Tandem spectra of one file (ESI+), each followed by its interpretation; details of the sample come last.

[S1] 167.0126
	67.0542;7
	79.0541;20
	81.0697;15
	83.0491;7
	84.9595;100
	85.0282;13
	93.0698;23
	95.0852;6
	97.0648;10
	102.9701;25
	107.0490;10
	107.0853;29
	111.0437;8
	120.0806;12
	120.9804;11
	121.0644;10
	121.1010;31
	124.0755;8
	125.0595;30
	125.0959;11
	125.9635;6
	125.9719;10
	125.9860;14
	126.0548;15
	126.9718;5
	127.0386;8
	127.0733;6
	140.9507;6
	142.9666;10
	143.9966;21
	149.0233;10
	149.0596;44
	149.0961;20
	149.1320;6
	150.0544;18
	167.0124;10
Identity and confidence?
Formula: undetermined. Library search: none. Elutes at 7.9 min.

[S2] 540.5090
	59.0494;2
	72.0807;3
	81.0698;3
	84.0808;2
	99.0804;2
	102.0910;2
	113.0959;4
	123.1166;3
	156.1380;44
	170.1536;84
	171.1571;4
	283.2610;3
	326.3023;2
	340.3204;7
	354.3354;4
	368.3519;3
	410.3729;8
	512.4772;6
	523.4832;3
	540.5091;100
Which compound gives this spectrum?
Tentative formulas, best first: C32H66N3O3+ (score 0.90, explains 93%). The first would be C32H65N3O3 as [M+H]+. Under C32H66N3O3+: peaks explained: 523.4832 C32H63N2O3+, 512.4772 C30H62N3O3+, 410.3729 C24H48N3O2+, 354.3354 C22H44NO2+, 340.3204 C21H42NO2+, 170.1536 C10H20NO+, 156.1380 C9H18NO+, 123.1166 C9H15+, 113.0959 C7H13O+. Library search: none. Elutes at 7.9 min.

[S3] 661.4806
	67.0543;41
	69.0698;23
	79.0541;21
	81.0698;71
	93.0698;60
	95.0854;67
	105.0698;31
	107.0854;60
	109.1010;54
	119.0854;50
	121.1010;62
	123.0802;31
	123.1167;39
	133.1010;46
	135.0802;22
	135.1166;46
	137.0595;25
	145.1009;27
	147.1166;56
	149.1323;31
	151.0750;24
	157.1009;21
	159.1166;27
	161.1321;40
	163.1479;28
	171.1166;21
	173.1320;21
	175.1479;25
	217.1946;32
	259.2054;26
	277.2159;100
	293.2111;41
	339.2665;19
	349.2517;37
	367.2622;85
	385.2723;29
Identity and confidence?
Tentative formulas, best first: C43H65O5+ (score 0.69, explains 100%). The first would be C43H64O5 as [M+H]+. Under C43H65O5+: fragments: 385.2723 C25H37O3+, 367.2622 C25H35O2+, 349.2517 C25H33O+, 339.2665 C24H35O+, 293.2111 C18H29O3+, 277.2159 C18H29O2+, 259.2054 C18H27O+, 217.1946 C16H25+, 175.1479 C13H19+, 173.1320 C13H17+, 171.1166 C13H15+, 163.1479 C12H19+, 161.1321 C12H17+, 159.1166 C12H15+, 157.1009 C12H13+, 151.0750 C9H11O2+, 149.1323 C11H17+, 145.1009 C11H13+, 137.0595 C8H9O2+, 135.1166 C10H15+, 135.0802 C9H11O+, 123.1167 C9H15+, 123.0802 C8H11O+, 119.0854 C9H11+, 109.1010 C8H13+, 107.0854 C8H11+, 105.0698 C8H9+, 95.0854 C7H11+, 93.0698 C7H9+, 81.0698 C6H9+, 79.0541 C6H7+, 69.0698 C5H9+, 67.0543 C5H7+. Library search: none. Elutes at 7.8 min.

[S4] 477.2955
	57.0701;1 [C4H9+]
	67.0543;1 [C5H7+]
	69.0699;5 [C5H9+]
	81.0697;2 [C6H9+]
	83.0854;2 [C6H11+]
	93.0697;1 [C7H9+]
	95.0853;2 [C7H11+]
	105.0697;1 [C8H9+]
	107.0853;1 [C8H11+]
	109.1010;1 [C8H13+]
	119.0850;1 [C9H11+]
	121.1008;1
	123.1165;1 [C9H15+]
	125.1322;1 [C9H17+]
	133.1010;1
	135.1164;1 [C10H15+]
	147.1166;1
	149.1322;3 [C11H17+]
	163.1476;1 [C12H19+]
	173.0957;1 [C12H13O+]
	191.1061;2 [C12H15O2+]
	195.0988;1 [C9H16NaO3+]
	199.1323;1 [C11H19O3+]
	219.2095;1 [C16H27+]
	245.1535;1 [C16H21O2+]
	297.2186;1 [C19H30NaO+]
	304.2633;1
	307.2627;1 [C20H35O2+]
	315.2310;10 [C21H31O2+]
	316.2341;4
	325.2724;1 [C20H37O3+]
	333.2389;1 [C19H34NaO3+]
	435.2843;1
	436.2073;1
	437.3062;1
	477.2963;100 [precursor]
What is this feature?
Best ion formula, uncertain: C29H42NaO4+. Another ion of the same compound would help confirm this. Estimated probability 0.75. Elutes at 8.1 min.

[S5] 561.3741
	55.0545;2 [C4H7+]
	57.0701;2 [C4H9+]
	67.0542;4 [C5H7+]
	69.0698;5 [C5H9+]
	79.0541;1
	81.0698;8 [C6H9+]
	83.0853;4 [C6H11+]
	93.0696;2 [C7H9+]
	95.0853;6 [C7H11+]
	97.1012;3 [C7H13+]
	107.0854;3 [C8H11+]
	109.1010;4 [C8H13+]
	121.1008;2
	123.1168;2 [C9H15+]
	126.9823;2
	133.1011;2
	135.1166;2
	149.0740;1
	149.1323;1
	167.1067;1
	225.1093;40 [C10H18NaO4+]
	226.1132;2
	281.1357;1
	308.2314;2
	337.2732;13 [C21H37O3+]
	338.2773;1
	561.3755;100 [precursor]
Identity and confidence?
Best ion formula, uncertain: C31H54NaO7+. Elutes at 7.9 min.

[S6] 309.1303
	55.0545;4 [C4H7+]
	57.0701;3 [C4H9+]
	67.0543;8 [C5H7+]
	69.0698;8 [C5H9+]
	71.0854;3 [C5H11+]
	79.0541;4 [C6H7+]
	81.0698;9 [C6H9+]
	83.0854;6 [C6H11+]
	93.0697;6 [C7H9+]
	95.0491;3 [C6H7O+]
	95.0854;7 [C7H11+]
	96.0887;2
	97.1011;4 [C7H13+]
	98.0599;4
	99.0803;3 [C6H11O+]
	105.0699;3 [C8H9+]
	107.0853;5 [C8H11+]
	109.1010;6 [C8H13+]
	111.0261;4
	119.0855;3 [C9H11+]
	121.1010;5
	123.1167;2 [C9H15+]
	125.0961;3 [C8H13O+]
	133.1010;4
	135.0803;2 [C9H11O+]
	135.1169;3 [C10H15+]
	147.1164;3
	149.1322;3 [C11H17+]
	151.1116;7 [C10H15O+]
	161.1323;4 [C12H17+]
	167.0886;9
	203.1274;2 [C10H19O4+]
	239.1097;2
	241.1946;2
	277.2157;16
	309.1302;100 [precursor]
Which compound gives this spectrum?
Ion C14H22NaO6+, likely [M+Na]+ of C14H22O6; structure open. Estimated probability 0.71. Elutes at 7.8 min.

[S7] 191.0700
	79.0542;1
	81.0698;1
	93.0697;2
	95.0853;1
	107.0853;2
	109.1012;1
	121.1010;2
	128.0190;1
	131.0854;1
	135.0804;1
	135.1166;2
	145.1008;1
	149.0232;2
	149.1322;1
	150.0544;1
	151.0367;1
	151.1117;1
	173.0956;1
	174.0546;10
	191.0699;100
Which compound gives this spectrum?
Best ion formula, uncertain: C11H11O3+. May be an in-source fragment. Elutes at 8.0 min.

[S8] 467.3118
	55.0544;1 [C4H7+]
	57.0701;4 [C4H9+]
	67.0542;6 [C5H7+]
	69.0699;6 [C5H9+]
	71.0855;4 [C5H11+]
	81.0698;6 [C6H9+]
	83.0853;5 [C6H11+]
	85.1011;2 [C6H13+]
	93.0698;2 [C7H9+]
	95.0853;5 [C7H11+]
	97.1012;1 [C7H13+]
	107.0854;2 [C8H11+]
	109.1010;10 [C8H13+]
	119.0854;2 [C9H11+]
	121.1010;2
	123.1166;2 [C9H15+]
	133.1009;2
	159.0915;2
	163.0726;5 [C8H12NaO2+]
	173.1172;3 [C9H17O3+]
	188.0702;5
	190.0595;1 [C9H11NaO3+•]
	205.0974;1
	207.0860;1
	283.1684;1 [C19H23O2+]
	285.1851;1 [C19H25O2+]
	306.2784;1
	407.2940;2 [C28H39O2+ loss of H5NaO2]
	409.3094;2 [C28H41O2+ loss of H3NaO2]
	423.3230;2 [C27H44NaO2+ loss of CO2]
	427.2807;1 [C25H40NaO4+ loss of C3H4]
	427.3260;1
	435.2500;1
	449.3060;3
	450.3080;3
	467.3125;100 [precursor]
Best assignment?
Ion C28H44NaO4+, likely [M+Na]+ of C28H44O4; structure open. Estimated probability 0.78. Elutes at 7.8 min.

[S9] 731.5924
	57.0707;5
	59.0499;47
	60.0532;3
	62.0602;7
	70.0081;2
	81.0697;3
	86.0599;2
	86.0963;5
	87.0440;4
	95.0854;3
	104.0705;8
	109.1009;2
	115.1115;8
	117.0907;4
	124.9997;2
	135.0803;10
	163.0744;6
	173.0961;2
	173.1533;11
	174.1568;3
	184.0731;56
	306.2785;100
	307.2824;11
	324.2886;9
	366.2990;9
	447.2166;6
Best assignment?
Low-mass fragments fit 173.1533 C10H21O2+, 135.0803 C9H11O+, 115.1115 C7H15O+, 104.0705 C4H10NO2+, 62.0602 C2H8NO+. Formula: undetermined. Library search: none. Elutes at 7.8 min.

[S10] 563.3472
	81.0697;1 [C6H9+]
	95.0853;1 [C7H11+]
	119.0853;1 [C9H11+]
	121.1006;1
	149.0742;2 [C5H13N2OS+]
	270.2780;2 [C17H36NO+]
	279.0758;8
	280.0796;1
	280.2353;3
	281.2384;1
	301.1183;1
	422.2675;1
	432.3327;1
	433.2827;6
	433.3310;1 [C27H45O4+]
	434.2880;1
	461.2791;1 [C24H42N2NaO3S+]
	489.2752;2 [C25H42N2NaO4S+ loss of C4H10O]
	545.3329;3
	563.3478;100 [precursor]
What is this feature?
Ion C29H52N2NaO5S+, likely [M+Na]+ of C29H52N2O5S; structure open. This scan alone may not settle the call. Estimated probability 0.77. Elutes at 7.8 min.
Ranked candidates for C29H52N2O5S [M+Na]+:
CCCCCC=CCC=CCCCCCCCC(=O)SCCNC(=O)CCNC(=O)C(O)C(C)(C)CO (in silico): 0.16
other: 0.84

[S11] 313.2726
	55.0545;4 [C4H7+]
	57.0337;14 [C3H5O+]
	57.0701;47 [C4H9+]
	58.0734;2
	62.0602;35
	67.0542;7 [C5H7+]
	69.0699;14 [C5H9+]
	71.0855;40 [C5H11+]
	81.0698;17 [C6H9+]
	83.0854;15 [C6H11+]
	85.1010;25 [C6H13+]
	89.0595;3
	91.0541;6 [C7H7+]
	93.0697;2 [C7H9+]
	95.0854;26 [C7H11+]
	97.1011;9 [C7H13+]
	99.1166;2
	103.0752;3 [C5H11O2+]
	105.0698;2
	107.0854;2 [C8H11+]
	109.1010;13 [C8H13+]
	111.1165;3 [C8H15+]
	121.1009;3
	123.1165;6 [C9H15+]
	133.1011;2
	135.1165;2
	137.1323;3 [C10H17+]
	145.0645;2
	149.0230;2
	239.2364;4 [C16H31O+ loss of C3H6O2]
	257.2472;6 [C16H33O2+ loss of C3H4O]
	273.0751;6
	295.2022;2
	297.2780;4
	298.2737;2
	313.2733;100 [precursor]
What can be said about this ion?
A weak lead: MG 16:0, C19H38O4, [M+H-H2O]+. Estimated probability 0.69. Elutes at 7.8 min.

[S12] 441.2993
	55.0544;6 [C4H7+]
	57.0701;8 [C4H9+]
	67.0542;5 [C5H7+]
	69.0698;42 [C5H9+]
	81.0697;17 [C6H9+]
	83.0854;18 [C6H11+]
	85.0646;7 [C5H9O+]
	93.0697;19 [C7H9+]
	95.0853;14 [C7H11+]
	105.0696;6 [C8H9+]
	107.0854;13 [C8H11+]
	109.1010;12 [C8H13+]
	119.0853;7 [C9H11+]
	121.1009;8
	123.1166;11 [C9H15+]
	125.1323;5 [C9H17+]
	133.1009;8
	135.0802;15 [C9H11O+]
	135.1167;7 [C10H15+]
	145.1010;6 [C11H13+]
	147.1165;16
	149.1322;6 [C11H17+]
	153.0907;32 [C9H13O2+]
	161.1323;6 [C12H17+]
	165.0903;6 [C10H13O2+]
	196.0965;6
	201.1634;13 [C15H21+]
	219.1011;100 [C13H15O3+]
	220.1045;7
	247.1323;14 [C15H19O3+]
	283.2622;5 [C18H35O2+]
	299.1640;11 [C19H23O3+]
	340.3197;7
	405.2774;5 [C28H37O2+ loss of 2 H2O]
	423.2847;13
	441.2985;18 [precursor]
Best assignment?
Best ion formula, uncertain: C28H41O4+. Estimated probability 0.87. Elutes at 7.8 min.

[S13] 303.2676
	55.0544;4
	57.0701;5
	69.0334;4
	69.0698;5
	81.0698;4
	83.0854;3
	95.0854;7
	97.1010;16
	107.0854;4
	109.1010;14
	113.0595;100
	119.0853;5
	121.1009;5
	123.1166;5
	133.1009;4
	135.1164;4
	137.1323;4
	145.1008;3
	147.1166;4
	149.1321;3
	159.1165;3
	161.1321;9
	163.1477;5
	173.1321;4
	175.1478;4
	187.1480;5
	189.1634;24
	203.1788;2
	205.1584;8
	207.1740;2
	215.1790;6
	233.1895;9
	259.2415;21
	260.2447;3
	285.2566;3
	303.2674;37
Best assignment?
Ion formula C21H35O+; adduct and structure open. Elutes at 8.0 min.

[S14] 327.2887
	55.0544;7 [C4H7+]
	57.0701;14 [C4H9+]
	62.0601;100
	63.0634;4
	67.0542;9 [C5H7+]
	69.0698;21 [C5H9+]
	71.0854;14 [C5H11+]
	81.0697;20 [C6H9+]
	83.0853;23 [C6H11+]
	85.1010;7 [C6H13+]
	93.0697;5 [C7H9+]
	95.0853;22 [C7H11+]
	97.0647;4
	97.1010;24 [C7H13+]
	107.0854;4
	109.1009;11 [C8H13+]
	111.1166;12 [C8H15+]
	119.0852;4
	121.1009;11
	123.1164;7 [C9H15+]
	125.1322;4 [C9H17+]
	133.1010;4
	135.1165;6 [C10H15+]
	137.1323;4 [C10H17+]
	147.1165;4
	149.1321;4
	151.1114;3
	155.1426;7 [C10H19O+]
	161.1320;4 [C12H17+]
	165.1271;3
	175.1478;3
	273.2571;6 [C20H33+ loss of 3 H2O]
	281.2832;4 [C19H37O+ loss of CH2O2]
	291.2678;6 [C20H35O+ loss of 2 H2O]
	308.2939;4
	309.2755;8
Best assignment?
Ion formula C20H39O3+; adduct and structure open. Estimated probability 0.97. Elutes at 8.0 min.

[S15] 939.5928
	355.2234;17 [C21H32NaO3+]
	481.2911;100 [C28H42NaO5+]
	482.2944;13
What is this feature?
Ion C56H84NaO10+, likely [2M+Na]+ of C28H42O5; structure open. Class: Prenol lipids. Another ion of the same compound would help confirm this. Estimated probability 0.89. Elutes at 8.0 min.

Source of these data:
Organism or sample type: Alternaria
Acquired on: Q Exactive
Study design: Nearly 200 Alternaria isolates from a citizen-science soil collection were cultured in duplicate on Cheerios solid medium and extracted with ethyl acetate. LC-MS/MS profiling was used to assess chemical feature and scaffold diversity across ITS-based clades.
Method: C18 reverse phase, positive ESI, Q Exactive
Material: fungal culture extract
Extract: ethyl acetate
Time: 3 weeks
Title: Chemical and Genetic Fungal Diversity
Tags: LCMS, ALTERNARIA
